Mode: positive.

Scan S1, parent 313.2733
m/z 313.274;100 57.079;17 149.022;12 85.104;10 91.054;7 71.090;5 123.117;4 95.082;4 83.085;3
Small ions: 123.117 C9H15+, 83.085 C6H11+. Elutes at 10.4 min.

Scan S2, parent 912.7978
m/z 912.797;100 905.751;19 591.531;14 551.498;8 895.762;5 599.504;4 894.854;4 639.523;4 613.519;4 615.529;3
The ion is C58H106NO6+. Elutes at 10.5 min.

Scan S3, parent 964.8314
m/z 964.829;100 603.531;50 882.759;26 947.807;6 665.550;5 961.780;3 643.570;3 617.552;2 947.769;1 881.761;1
The ion is C62H110NO6+. Elutes at 10.6 min.

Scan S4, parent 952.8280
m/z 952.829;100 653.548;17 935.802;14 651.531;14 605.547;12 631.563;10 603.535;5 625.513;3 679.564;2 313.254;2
The ion is C61H110NO6+. Elutes at 10.6 min.

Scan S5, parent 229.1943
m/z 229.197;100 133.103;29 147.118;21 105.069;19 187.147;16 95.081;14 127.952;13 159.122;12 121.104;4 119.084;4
The ion is C17H25+. This scan alone may not settle the call. Elutes at 10.7 min.

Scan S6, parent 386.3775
m/z 369.354;100(C27H45+ (loss of NH3)) 386.382;27(C27H48N+ (precursor)) 147.117;11(C11H15+) 243.213;10(C18H27+) 273.255;8 161.130;5 345.217;5 119.090;4 151.148;4(C11H19+) 135.117;4
The ion is C27H48N+. Likely class: Steroids and steroid derivatives. This scan alone may not settle the call. Estimated probability 0.93. Elutes at 10.7 min.

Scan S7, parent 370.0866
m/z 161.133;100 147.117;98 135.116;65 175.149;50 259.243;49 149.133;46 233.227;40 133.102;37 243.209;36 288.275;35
Small ions: 161.133 C12H17+, 149.133 C11H17+, 147.117 C11H15+, 133.102 C10H13+. Elutes at 10.7 min.

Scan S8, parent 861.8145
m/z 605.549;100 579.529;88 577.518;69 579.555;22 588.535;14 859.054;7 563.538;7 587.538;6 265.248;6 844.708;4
Best ion formula, uncertain: C55H106NO5+. The selected precursor is its M+1 isotope peak. Estimated probability 0.57. Elutes at 10.8 min.

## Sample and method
Organism listed for the study: Homo sapiens/Rattus norvegicus
Run details: method: QTOF positive mode
Title: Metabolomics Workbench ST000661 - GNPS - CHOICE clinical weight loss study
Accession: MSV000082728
